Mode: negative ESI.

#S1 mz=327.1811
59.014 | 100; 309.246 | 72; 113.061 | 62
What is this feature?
Tentative composition C17H27O6-. The spectrum may be mixed. Observed at 904 s. CE 30.
Assigned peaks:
  59.014 C2H3O2-
  113.061 C6H9O2-

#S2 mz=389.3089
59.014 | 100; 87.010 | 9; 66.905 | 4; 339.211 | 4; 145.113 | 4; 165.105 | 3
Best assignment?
Formula candidates: C22H45O3S- (48% of fragment height). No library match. The spectrum may be mixed. Observed at 904 s. CE 30.

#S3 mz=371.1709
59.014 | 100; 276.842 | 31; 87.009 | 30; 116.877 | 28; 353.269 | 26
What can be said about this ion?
Tentative composition C18H27O8-. The spectrum may be mixed. Observed at 905 s. CE 30.
Assigned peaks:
  59.014 C2H3O2-
  87.009 C3H3O3-

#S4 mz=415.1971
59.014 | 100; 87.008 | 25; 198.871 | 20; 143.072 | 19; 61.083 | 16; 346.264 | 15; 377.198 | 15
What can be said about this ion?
Tentative composition C20H31O9-. The spectrum may be mixed. Observed at 905 s. CE 30.
Assigned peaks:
  59.014 C2H3O2-
  87.008 C3H3O3-
  143.072 C7H11O3-

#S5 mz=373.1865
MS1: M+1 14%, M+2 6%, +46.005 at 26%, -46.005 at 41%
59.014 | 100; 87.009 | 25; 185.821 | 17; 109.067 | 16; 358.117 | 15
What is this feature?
Tentative composition C18H29O8-. Observed at 904 s. CE 30.
Assigned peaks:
  59.014 C2H3O2-
  87.009 C3H3O3-

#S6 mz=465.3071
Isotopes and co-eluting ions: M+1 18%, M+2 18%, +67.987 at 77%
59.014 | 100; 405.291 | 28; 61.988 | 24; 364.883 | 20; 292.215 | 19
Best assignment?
Formula candidates: C24H41N4O5- (66% of fragment height). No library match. Observed at 904 s. CE 30.

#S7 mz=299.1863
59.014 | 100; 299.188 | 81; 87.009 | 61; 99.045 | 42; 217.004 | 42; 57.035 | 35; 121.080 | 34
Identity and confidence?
The ion is C16H27O5-. A better scan would help confirm this. The spectrum may be mixed. Observed at 904 s. CE 30.
Assigned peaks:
  57.035 C3H5O-
  59.014 C2H3O2-
  87.009 C3H3O3-
  99.045 C5H7O2-
  299.188 precursor

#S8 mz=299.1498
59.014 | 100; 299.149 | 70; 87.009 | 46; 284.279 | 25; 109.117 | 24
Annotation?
Tentative composition C15H23O6-. The spectrum may be mixed. Observed at 904 s. CE 30.
Assigned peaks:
  59.014 C2H3O2-
  87.009 C3H3O3-
  299.149 precursor

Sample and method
MS platform: Thermo Orbitrap ID-X Tribrid
Preparation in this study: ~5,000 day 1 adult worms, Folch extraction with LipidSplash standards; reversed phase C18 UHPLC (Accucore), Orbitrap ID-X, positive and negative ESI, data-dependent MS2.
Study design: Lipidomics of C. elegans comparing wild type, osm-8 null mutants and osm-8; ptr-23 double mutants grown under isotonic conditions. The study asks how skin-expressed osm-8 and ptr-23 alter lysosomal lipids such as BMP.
Method: negative mode lipidomics, C18
Run type: pooled QC
Run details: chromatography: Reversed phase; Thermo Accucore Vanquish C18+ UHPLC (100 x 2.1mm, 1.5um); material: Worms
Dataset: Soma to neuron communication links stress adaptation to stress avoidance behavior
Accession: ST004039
